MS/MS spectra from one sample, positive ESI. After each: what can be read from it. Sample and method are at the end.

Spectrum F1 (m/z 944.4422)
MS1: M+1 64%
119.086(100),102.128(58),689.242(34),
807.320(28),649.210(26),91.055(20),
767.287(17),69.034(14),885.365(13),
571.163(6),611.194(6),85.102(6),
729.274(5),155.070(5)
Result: Fragments with one fitting formula: 119.086 C9H11+, 102.128 C6H16N+, 91.055 C7H7+, 85.102 C6H13+, 69.034 C4H5O+. Possible markers: 91.055 (benzyl or tropylium). RT = 576 s CE 30.

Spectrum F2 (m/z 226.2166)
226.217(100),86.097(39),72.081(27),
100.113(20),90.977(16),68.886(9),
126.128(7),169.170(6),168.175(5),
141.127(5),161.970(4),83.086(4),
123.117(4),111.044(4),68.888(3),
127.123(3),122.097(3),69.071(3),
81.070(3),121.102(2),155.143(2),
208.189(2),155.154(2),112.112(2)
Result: Ion C14H28NO+, likely [M+H]+ of C14H27NO; structure open. RT = 576 s CE 30.
Peaks: 226.217 C14H28NO+ precursor; 168.175 C11H22N+ (C3H6O lost); 155.143 C10H19O+ (C4H9N lost); 141.127 C9H17O+ (C5H11N lost); 126.128 C8H16N+; 123.117 C9H15+; 122.097 C8H12N+; 121.102 C9H13+; 112.112 C7H14N+; 100.113 C6H14N+; 86.097 C5H12N+; 83.086 C6H11+; 81.070 C6H9+; 72.081 C4H10N+; 69.071 C5H9+

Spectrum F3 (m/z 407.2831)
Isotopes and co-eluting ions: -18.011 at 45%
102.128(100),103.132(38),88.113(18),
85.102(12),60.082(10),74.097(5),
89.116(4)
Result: Fragments with one fitting formula: 102.128 C6H16N+, 88.113 C5H14N+, 85.102 C6H13+, 74.097 C4H12N+, 60.082 C3H10N+. RT = 580 s CE 30.

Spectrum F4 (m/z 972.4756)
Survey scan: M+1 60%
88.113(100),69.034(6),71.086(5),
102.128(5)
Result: Fragments with one fitting formula: 88.113 C5H14N+, 69.034 C4H5O+. RT = 580 s CE 30.

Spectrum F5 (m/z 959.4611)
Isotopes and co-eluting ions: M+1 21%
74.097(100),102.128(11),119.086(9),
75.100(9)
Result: Fragments with one fitting formula: 119.086 C9H11+, 102.128 C6H16N+, 74.097 C4H12N+. RT = 580 s CE 30.

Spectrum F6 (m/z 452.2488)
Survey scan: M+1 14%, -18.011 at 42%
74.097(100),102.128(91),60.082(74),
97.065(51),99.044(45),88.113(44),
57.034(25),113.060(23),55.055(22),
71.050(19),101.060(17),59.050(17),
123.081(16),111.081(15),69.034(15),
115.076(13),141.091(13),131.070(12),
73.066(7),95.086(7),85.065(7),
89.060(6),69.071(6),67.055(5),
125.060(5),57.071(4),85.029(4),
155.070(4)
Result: Formula candidates: C20H38NO10+ 0.85. Assuming C20H38NO10+: main product ions: 155.070 C8H11O3+, 141.091 C8H13O2+, 131.070 C6H11O3+, 125.060 C7H9O2+, 123.081 C8H11O+, 115.076 C6H11O2+, 113.060 C6H9O2+, 111.081 C7H11O+, 101.060 C5H9O2+, 99.044 C5H7O2+, 97.065 C6H9O+, 95.086 C7H11+, 89.060 C4H9O2+, 85.065 C5H9O+, 85.029 C4H5O2+, 73.066 C4H9O+, 71.050 C4H7O+, 69.071 C5H9+, 69.034 C4H5O+, 67.055 C5H7+, 59.050 C3H7O+, 57.071 C4H9+, 57.034 C3H5O+, 55.055 C4H7+. RT = 582 s CE 30.

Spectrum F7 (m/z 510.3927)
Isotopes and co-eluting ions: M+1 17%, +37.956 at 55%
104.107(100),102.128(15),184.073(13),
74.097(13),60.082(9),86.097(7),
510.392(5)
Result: Ion C26H57NO6P+, likely [M+H]+ of C26H56NO6P; structure open. Class: Glycerophospholipids. RT = 582 s CE 30.
Peaks: 510.392 C26H57NO6P+ precursor; 184.073 C5H15NO4P+; 104.107 C5H14NO+; 102.128 C6H16N+; 86.097 C5H12N+; 74.097 C4H12N+; 60.082 C3H10N+

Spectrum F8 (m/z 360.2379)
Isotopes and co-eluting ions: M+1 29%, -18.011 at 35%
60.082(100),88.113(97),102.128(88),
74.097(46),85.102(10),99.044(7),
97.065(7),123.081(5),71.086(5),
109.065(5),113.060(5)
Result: Best ion formula, uncertain: C18H34NO6+. This spectrum alone may not be enough to confirm it. RT = 584 s CE 30.
Peaks: 123.081 C8H11O+; 113.060 C6H9O2+; 109.065 C7H9O+; 102.128 C6H16N+; 99.044 C5H7O2+; 97.065 C6H9O+; 88.113 C5H14N+; 85.102 C6H13+; 74.097 C4H12N+; 71.086 C5H11+; 60.082 C3H10N+

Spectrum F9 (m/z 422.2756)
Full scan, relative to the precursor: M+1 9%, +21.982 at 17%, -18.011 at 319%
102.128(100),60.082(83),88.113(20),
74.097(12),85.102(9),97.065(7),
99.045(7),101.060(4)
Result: Formula candidates: C20H40NO8+ 0.81. Assuming C20H40NO8+: fragment formulas: 101.060 C5H9O2+, 99.045 C5H7O2+, 97.065 C6H9O+, 85.102 C6H13+. RT = 586 s CE 30.

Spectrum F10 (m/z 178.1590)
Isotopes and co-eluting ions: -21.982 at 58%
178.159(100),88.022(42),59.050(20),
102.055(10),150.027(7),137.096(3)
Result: Best ion formula, uncertain: C12H20N+. This spectrum alone may not be enough to confirm it. RT = 586 s CE 30.

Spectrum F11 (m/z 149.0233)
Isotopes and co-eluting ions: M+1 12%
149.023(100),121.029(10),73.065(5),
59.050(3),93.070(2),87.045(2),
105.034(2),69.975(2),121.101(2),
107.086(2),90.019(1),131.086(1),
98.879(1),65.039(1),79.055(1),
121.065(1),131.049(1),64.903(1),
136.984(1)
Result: Ion formula C8H5O3+; adduct and structure open. A better scan would help confirm this. RT = 586 s CE 30.

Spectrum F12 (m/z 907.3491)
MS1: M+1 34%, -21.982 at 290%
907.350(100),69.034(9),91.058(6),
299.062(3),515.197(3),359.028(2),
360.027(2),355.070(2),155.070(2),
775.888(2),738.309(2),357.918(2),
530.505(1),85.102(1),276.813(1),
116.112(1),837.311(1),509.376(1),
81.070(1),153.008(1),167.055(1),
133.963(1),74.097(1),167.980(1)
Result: Fragments with one fitting formula: 155.070 C8H11O3+, 85.102 C6H13+, 81.070 C6H9+, 74.097 C4H12N+, 69.034 C4H5O+. RT = 586 s CE 30.

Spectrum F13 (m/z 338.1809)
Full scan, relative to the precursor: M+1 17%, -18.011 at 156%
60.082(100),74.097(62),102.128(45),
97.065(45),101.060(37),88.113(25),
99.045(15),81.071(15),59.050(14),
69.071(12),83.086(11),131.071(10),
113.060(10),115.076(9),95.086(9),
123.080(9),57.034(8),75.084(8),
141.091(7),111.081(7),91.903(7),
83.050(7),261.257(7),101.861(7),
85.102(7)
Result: Best ion formula, uncertain: C14H28NO8+. RT = 587 s CE 30.
Peaks: 141.091 C8H13O2+; 131.071 C6H11O3+; 123.080 C8H11O+; 115.076 C6H11O2+; 113.060 C6H9O2+; 111.081 C7H11O+; 101.060 C5H9O2+; 99.045 C5H7O2+; 97.065 C6H9O+; 95.086 C7H11+; 85.102 C6H13+; 83.086 C6H11+; 83.050 C5H7O+; 81.071 C6H9+; 69.071 C5H9+; 59.050 C3H7O+; 57.034 C3H5O+

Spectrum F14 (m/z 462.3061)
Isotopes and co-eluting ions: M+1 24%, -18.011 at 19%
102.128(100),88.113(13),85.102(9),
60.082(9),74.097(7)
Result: Fragments with one fitting formula: 102.128 C6H16N+, 88.113 C5H14N+, 85.102 C6H13+, 74.097 C4H12N+, 60.082 C3H10N+. Formula candidates: C23H44NO8+ 0.89. RT = 588 s CE 30.

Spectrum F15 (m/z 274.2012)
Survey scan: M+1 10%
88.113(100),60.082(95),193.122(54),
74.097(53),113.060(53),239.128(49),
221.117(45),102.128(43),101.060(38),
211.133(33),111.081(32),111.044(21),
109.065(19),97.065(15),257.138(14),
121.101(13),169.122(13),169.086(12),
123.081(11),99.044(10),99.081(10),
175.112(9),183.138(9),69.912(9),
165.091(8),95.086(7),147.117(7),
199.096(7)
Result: Best ion formula, uncertain: C14H28NO4+. RT = 588 s CE 30.
Peaks: 211.133 C12H19O3+ (C2H9NO lost); 193.122 C12H17O2+ (C2H11NO2 lost); 183.138 C11H19O2+ (C3H9NO2 lost); 175.112 C12H15O+ (C2H13NO3 lost); 169.122 C10H17O2+; 147.117 C11H15+; 123.081 C8H11O+; 121.101 C9H13+; 113.060 C6H9O2+; 111.081 C7H11O+; 111.044 C6H7O2+; 109.065 C7H9O+; 101.060 C5H9O2+; 99.081 C6H11O+; 99.044 C5H7O2+; 97.065 C6H9O+; 95.086 C7H11+

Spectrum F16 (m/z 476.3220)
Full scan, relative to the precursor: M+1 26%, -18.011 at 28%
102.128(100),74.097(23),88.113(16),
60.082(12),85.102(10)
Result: Fragments with one fitting formula: 102.128 C6H16N+, 88.113 C5H14N+, 85.102 C6H13+, 74.097 C4H12N+, 60.082 C3H10N+. Formula candidates: C24H46NO8+ 0.88. RT = 591 s CE 30.

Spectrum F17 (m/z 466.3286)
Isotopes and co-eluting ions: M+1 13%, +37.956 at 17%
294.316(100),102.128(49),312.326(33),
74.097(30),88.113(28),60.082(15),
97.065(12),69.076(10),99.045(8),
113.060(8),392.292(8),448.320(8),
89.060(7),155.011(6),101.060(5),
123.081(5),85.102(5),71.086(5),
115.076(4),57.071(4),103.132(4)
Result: Likely the lipid LPE O-18:1 (C23H48NO6P, [M+H]+). RT = 591 s CE 30.
Peaks: 448.320 C23H47NO5P+ (H2O lost); 392.292 C20H43NO4P+ (C3H6O2 lost); 312.326 C20H42NO+; 294.316 C20H40N+; 155.011 C3H8O5P+; 123.081 C8H11O+; 115.076 C6H11O2+; 113.060 C6H9O2+; 102.128 C6H16N+; 101.060 C5H9O2+; 99.045 C5H7O2+; 97.065 C6H9O+; 88.113 C5H14N+; 85.102 C6H13+; 74.097 C4H12N+; 71.086 C5H11+; 60.082 C3H10N+; 57.071 C4H9+

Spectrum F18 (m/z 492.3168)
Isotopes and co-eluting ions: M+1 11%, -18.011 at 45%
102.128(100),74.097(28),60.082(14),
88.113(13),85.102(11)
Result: Fragments with one fitting formula: 102.128 C6H16N+, 88.113 C5H14N+, 85.102 C6H13+, 74.097 C4H12N+, 60.082 C3H10N+. Formula candidates: C24H46NO9+ 0.88. RT = 592 s CE 30.

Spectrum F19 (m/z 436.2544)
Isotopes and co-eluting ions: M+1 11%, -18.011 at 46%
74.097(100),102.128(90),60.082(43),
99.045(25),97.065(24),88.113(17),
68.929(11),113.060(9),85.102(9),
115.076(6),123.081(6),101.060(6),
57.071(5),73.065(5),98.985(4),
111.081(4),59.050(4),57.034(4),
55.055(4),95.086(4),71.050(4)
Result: Best ion formula, uncertain: C20H38NO9+. This spectrum alone may not be enough to confirm it. RT = 593 s CE 30.
Peaks: 123.081 C8H11O+; 115.076 C6H11O2+; 113.060 C6H9O2+; 111.081 C7H11O+; 101.060 C5H9O2+; 99.045 C5H7O2+; 97.065 C6H9O+; 95.086 C7H11+; 85.102 C6H13+; 73.065 C4H9O+; 71.050 C4H7O+; 59.050 C3H7O+; 57.071 C4H9+; 57.034 C3H5O+; 55.055 C4H7+

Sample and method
Sample origin: Homo sapiens
Instrument: Thermo Q Exactive Orbitrap
Run details: strain: MiaPaCa-2; extract: methanol/MTBE/water lipid extraction (upper MTBE phase); material: pancreatic cancer cells; chromatography: Reversed phase; Cadenza CD-C18 HPLC column (3.0 μm) 2.0 mm i.d. x 150 mm length (Imtakt, CD025)
Project: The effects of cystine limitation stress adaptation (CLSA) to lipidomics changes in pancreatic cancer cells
